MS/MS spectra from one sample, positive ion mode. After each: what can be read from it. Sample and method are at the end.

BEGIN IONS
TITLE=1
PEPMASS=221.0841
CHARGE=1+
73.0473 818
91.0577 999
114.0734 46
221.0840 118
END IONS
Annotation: Reads as metal adduct ion. Estimated probability 0.97. Elutes at 17.6 min.

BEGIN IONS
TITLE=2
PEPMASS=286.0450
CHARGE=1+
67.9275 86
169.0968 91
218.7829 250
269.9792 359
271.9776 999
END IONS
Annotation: Reads as inorganic or metal-containing ion. Estimated probability 0.80. Elutes at 17.6 min.

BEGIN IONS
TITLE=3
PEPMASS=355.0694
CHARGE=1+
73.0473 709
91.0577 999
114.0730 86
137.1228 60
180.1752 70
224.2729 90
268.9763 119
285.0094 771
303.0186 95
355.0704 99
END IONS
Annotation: Reads as siloxane background ion. Estimated probability 0.95. Elutes at 17.6 min.

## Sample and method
Species: Synechococcus elongatus
Mass spectrometer: Q Exactive HF
Preparation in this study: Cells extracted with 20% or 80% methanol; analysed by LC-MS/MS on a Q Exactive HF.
Sample: genotype: cutA knockout; strain: PCC 7942; extract: 20% methanol
Dataset: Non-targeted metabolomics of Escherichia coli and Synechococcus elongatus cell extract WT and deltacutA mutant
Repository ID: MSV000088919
